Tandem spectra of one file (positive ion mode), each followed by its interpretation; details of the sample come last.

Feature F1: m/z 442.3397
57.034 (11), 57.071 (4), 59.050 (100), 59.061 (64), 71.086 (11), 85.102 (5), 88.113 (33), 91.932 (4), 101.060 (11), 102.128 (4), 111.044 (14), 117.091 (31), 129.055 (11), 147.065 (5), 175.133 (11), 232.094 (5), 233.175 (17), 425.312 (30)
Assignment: Losses from the precursor: NH3 to 425.312. Best ion formula, uncertain: C21H48NO8+. Confidence 0.46. tR 115 s.

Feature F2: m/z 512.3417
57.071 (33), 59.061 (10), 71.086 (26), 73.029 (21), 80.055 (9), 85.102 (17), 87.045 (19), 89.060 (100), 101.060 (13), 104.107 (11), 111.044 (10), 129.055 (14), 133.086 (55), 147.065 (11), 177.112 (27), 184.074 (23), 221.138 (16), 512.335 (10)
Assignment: Small ions: 89.060 C4H9O2+, 87.045 C4H7O2+, 73.029 C3H5O2+, 71.086 C5H11+, 57.071 C4H9+. Possible markers: 89.060 (polyethylene glycol unit). tR 116 s.

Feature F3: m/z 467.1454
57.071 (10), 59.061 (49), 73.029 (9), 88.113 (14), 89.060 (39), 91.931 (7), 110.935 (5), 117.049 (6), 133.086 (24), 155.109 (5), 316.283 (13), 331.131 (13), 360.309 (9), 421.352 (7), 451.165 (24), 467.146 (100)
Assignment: Small ions: 89.060 C4H9O2+, 88.113 C5H14N+, 73.029 C3H5O2+, 59.061 C2H7N2+, 57.071 C4H9+. Possible markers: 89.060 (polyethylene glycol unit). tR 117 s.

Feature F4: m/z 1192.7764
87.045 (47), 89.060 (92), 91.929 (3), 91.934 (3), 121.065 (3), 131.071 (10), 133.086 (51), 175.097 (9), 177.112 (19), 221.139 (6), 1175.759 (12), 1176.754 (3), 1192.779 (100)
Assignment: Losses from the precursor: NH3 to 1175.759. Small ions: 89.060 C4H9O2+, 87.045 C4H7O2+. Possible markers: 89.060 (polyethylene glycol unit). tR 122 s.

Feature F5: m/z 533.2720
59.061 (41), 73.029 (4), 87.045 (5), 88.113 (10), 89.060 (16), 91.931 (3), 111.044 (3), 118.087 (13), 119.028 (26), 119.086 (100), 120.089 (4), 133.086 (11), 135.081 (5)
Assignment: Small ions: 118.087 C5H12NO2+, 89.060 C4H9O2+, 88.113 C5H14N+, 87.045 C4H7O2+, 59.061 C2H7N2+. Possible markers: 89.060 (polyethylene glycol unit). tR 122 s.

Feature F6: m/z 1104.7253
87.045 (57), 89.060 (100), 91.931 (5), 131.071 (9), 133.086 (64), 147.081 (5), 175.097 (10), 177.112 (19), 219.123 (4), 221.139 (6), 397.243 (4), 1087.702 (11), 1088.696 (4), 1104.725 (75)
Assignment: Losses from the precursor: NH3 to 1087.702. Fragment formulas: 133.086 C6H13O3+, 89.060 C4H9O2+. [M+NH4]+ of C54H102O21; best candidate, uncertain: CC(C)(C)CC(C)(C)c1ccc(OCCOCCOCCOCCOCCOCCOCCOCCOCCOCCOCCOCCOCCOCCOCCOCCOCCOCCOCCOCCO)cc1. Confidence 0.51. tR 124 s.
Ranked candidates for C54H102O21 [M+NH4]+: CC(C)(C)CC(C)(C)c1ccc(OCCOCCOCCOCCOCCOCCOCCOCCOCCOCCOCCOCCOCCOCCOCCOCCOCCOCCOCCOCCO)cc1 (0.51); CCCCCCCCc1ccc(OCCOCCOCCOCCOCCOCCOCCOCCOCCOCCOCCOCCOCCOCCOCCOCCOCCOCCOCCOCCO)cc1 (0.06); none of these (0.43)

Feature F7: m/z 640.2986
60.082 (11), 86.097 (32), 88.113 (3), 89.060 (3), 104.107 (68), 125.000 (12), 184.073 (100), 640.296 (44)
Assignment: Small ions: 104.107 C5H14NO+, 86.097 C5H12N+, 60.082 C3H10N+. Possible markers: 104.107 (choline). tR 125 s.

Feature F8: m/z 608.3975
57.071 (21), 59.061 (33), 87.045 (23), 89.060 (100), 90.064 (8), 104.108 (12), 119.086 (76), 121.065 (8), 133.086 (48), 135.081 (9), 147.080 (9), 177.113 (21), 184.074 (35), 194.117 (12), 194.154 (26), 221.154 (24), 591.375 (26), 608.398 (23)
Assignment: Losses from the precursor: NH3 to 591.375. Small ions: 104.108 C5H14NO+, 89.060 C4H9O2+, 87.045 C4H7O2+, 59.061 C2H7N2+, 57.071 C4H9+. Possible markers: 89.060 (polyethylene glycol unit). tR 126 s.

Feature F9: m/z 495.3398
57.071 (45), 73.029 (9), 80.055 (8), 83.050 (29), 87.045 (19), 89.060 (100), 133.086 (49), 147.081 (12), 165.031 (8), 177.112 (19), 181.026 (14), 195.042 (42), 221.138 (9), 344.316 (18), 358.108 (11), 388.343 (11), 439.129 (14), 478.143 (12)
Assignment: Small ions: 89.060 C4H9O2+, 87.045 C4H7O2+, 73.029 C3H5O2+, 57.071 C4H9+. Possible markers: 89.060 (polyethylene glycol unit). Formula candidates: C27H47N2O6+ 0.09. tR 130 s.

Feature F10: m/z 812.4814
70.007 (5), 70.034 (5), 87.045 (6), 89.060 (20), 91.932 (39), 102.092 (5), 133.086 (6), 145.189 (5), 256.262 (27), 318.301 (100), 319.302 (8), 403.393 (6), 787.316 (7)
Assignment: Small ions: 89.060 C4H9O2+, 87.045 C4H7O2+. Possible markers: 89.060 (polyethylene glycol unit). tR 137 s.

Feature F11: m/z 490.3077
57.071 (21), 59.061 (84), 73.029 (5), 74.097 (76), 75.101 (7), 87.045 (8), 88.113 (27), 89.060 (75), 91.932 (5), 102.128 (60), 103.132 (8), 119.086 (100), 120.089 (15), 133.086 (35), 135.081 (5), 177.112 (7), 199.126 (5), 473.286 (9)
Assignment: Small ions: 102.128 C6H16N+, 89.060 C4H9O2+, 88.113 C5H14N+, 74.097 C4H12N+, 59.061 C2H7N2+. Possible markers: 89.060 (polyethylene glycol unit). tR 138 s.

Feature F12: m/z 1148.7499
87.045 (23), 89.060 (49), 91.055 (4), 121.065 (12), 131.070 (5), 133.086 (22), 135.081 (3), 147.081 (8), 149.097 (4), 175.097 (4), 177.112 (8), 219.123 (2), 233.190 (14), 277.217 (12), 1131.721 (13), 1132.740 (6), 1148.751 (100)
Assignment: Losses from the precursor: NH3 to 1131.721. Small ions: 91.055 C7H7+, 89.060 C4H9O2+, 87.045 C4H7O2+. Possible markers: 89.060 (polyethylene glycol unit). tR 142 s.

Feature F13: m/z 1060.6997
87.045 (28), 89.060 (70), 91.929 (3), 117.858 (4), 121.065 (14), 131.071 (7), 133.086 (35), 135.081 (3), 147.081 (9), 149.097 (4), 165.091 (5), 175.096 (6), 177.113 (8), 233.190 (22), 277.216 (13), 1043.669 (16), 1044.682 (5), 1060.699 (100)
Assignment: Fragment formulas: 233.190 C16H25O+, 133.086 C6H13O3+, 89.060 C4H9O2+, 87.045 C4H7O2+. [M+NH4]+ of C52H98O20; best candidate, uncertain: CC(C)(C)CC(C)(C)c1ccc(OCCOCCOCCOCCOCCOCCOCCOCCOCCOCCOCCOCCOCCOCCOCCOCCOCCOCCOCCO)cc1. Confidence 0.50. tR 144 s.
Ranked candidates for C52H98O20 [M+NH4]+: CC(C)(C)CC(C)(C)c1ccc(OCCOCCOCCOCCOCCOCCOCCOCCOCCOCCOCCOCCOCCOCCOCCOCCOCCOCCOCCO)cc1 (0.50); CCCCCCCCc1ccc(OCCOCCOCCOCCOCCOCCOCCOCCOCCOCCOCCOCCOCCOCCOCCOCCOCCOCCOCCO)cc1 (0.11); none of these (0.39)

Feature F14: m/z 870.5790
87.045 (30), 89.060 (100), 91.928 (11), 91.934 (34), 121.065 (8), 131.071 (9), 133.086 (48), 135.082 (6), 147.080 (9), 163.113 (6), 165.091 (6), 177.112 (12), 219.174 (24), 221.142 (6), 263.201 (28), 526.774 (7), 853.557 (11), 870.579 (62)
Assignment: Losses from the precursor: NH3 to 853.557. Small ions: 89.060 C4H9O2+, 87.045 C4H7O2+. Possible markers: 89.060 (polyethylene glycol unit). tR 144 s.

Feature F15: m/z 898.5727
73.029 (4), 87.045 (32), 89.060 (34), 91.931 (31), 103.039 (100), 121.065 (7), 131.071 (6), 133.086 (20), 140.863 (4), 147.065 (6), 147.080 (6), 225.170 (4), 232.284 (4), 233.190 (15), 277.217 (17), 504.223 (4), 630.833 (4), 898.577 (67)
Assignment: Small ions: 103.039 C4H7O3+, 89.060 C4H9O2+, 87.045 C4H7O2+. Possible markers: 89.060 (polyethylene glycol unit). tR 144 s.

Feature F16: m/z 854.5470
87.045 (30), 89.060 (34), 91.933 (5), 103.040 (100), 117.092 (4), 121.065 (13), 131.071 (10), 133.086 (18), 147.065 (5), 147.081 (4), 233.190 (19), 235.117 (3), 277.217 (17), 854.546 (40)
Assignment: Small ions: 103.040 C4H7O3+, 89.060 C4H9O2+, 87.045 C4H7O2+. Possible markers: 89.060 (polyethylene glycol unit). tR 145 s.

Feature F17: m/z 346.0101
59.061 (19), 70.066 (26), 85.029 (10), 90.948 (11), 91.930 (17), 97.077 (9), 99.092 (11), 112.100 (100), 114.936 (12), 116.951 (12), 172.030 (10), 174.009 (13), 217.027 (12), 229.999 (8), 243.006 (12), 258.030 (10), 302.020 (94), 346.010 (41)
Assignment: Likely iron adduct ion: FeC10H14N2O8+. Confidence 0.56. tR 145 s.

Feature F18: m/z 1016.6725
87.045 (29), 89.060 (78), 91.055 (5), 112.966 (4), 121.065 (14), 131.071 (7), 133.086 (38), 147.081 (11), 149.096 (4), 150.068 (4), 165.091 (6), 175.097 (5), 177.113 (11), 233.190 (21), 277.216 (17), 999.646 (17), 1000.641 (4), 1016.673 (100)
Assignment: Losses from the precursor: NH3 to 999.646. C50H98NO19+; most likely C50H94O19 as [M+NH4]+. No structure assigned. Confidence 0.90. tR 145 s.
Ranked candidates for C50H94O19 [M+NH4]+: CC(C)(C)CC(C)(C)c1ccc(OCCOCCOCCOCCOCCOCCOCCOCCOCCOCCOCCOCCOCCOCCOCCOCCOCCOCCO)cc1 (0.48); CCCCCCCCc1ccc(OCCOCCOCCOCCOCCOCCOCCOCCOCCOCCOCCOCCOCCOCCOCCOCCOCCOCCO)cc1 (0.21); none of these (0.31)

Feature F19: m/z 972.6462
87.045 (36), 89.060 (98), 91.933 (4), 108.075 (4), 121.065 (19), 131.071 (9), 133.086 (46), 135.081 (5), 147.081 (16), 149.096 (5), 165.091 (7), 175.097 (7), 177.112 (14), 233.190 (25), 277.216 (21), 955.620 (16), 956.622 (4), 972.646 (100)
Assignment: Losses from the precursor: NH3 to 955.620. Main product ions: 133.086 C6H13O3+, 89.060 C4H9O2+, 87.045 C4H7O2+. C48H94NO18+; most likely C48H90O18 as [M+NH4]+. No structure assigned. Confidence 0.70. tR 147 s.
Ranked candidates for C48H90O18 [M+NH4]+: CC(C)(C)CC(C)(C)c1ccc(OCCOCCOCCOCCOCCOCCOCCOCCOCCOCCOCCOCCOCCOCCOCCOCCOCCO)cc1 (0.41); CCCCCCCCc1ccc(OCCOCCOCCOCCOCCOCCOCCOCCOCCOCCOCCOCCOCCOCCOCCOCCOCCO)cc1 (0.09); none of these (0.50)

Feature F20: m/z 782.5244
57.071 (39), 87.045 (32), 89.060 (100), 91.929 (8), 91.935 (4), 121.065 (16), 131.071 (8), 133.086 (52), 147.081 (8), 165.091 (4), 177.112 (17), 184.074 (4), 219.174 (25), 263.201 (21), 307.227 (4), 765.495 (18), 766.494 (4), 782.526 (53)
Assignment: Main product ions: 263.201 C17H27O2+, 219.174 C15H23O+, 133.086 C6H13O3+, 89.060 C4H9O2+, 87.045 C4H7O2+, 57.071 C4H9+. C39H76NO14+; most likely C39H72O14 as [M+NH4]+. No structure assigned. Confidence 0.80. tR 147 s.

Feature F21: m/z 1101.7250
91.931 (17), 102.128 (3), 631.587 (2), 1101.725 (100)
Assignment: Best ion formula, uncertain: C54H105N2O20+. This ion alone may not settle the call. tR 147 s.

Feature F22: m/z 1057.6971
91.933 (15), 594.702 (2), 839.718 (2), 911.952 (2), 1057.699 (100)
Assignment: Best ion formula, uncertain: C52H101N2O19+. This ion alone may not settle the call. tR 148 s.

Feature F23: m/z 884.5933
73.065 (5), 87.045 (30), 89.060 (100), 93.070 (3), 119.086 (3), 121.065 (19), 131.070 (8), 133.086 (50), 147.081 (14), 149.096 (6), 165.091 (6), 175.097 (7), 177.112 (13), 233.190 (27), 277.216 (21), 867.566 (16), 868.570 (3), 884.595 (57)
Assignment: Losses from the precursor: NH3 to 867.566. [M+NH4]+ of C44H82O16; best candidate, uncertain: CC(C)(C)CC(C)(C)c1ccc(OCCOCCOCCOCCOCCOCCOCCOCCOCCOCCOCCOCCOCCOCCOCCO)cc1. Confidence 0.56. tR 150 s.
Ranked candidates for C44H82O16 [M+NH4]+: CC(C)(C)CC(C)(C)c1ccc(OCCOCCOCCOCCOCCOCCOCCOCCOCCOCCOCCOCCOCCOCCOCCO)cc1 (0.56); none of these (0.44)

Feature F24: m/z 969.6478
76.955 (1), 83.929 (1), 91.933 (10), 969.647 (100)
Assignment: Best ion formula, uncertain: C48H93N2O17+. This ion alone may not settle the call. tR 150 s.

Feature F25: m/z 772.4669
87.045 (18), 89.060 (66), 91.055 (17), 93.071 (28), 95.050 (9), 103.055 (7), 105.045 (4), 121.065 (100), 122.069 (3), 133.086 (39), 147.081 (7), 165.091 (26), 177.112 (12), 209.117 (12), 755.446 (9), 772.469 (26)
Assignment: [M+NH4]+ of C36H66O16, probably OCCOCCOCCOCCOCCOCCOCCOCCOCCOCCOCCOCCOCCOCCOCCOc1ccccc1. Confidence 0.72. tR 153 s.
Ranked candidates for C36H66O16 [M+NH4]+: OCCOCCOCCOCCOCCOCCOCCOCCOCCOCCOCCOCCOCCOCCOCCOc1ccccc1 (0.72); none of these (0.28)

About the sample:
Sample origin: Homo sapiens
MS platform: Q-Exactive
Preparation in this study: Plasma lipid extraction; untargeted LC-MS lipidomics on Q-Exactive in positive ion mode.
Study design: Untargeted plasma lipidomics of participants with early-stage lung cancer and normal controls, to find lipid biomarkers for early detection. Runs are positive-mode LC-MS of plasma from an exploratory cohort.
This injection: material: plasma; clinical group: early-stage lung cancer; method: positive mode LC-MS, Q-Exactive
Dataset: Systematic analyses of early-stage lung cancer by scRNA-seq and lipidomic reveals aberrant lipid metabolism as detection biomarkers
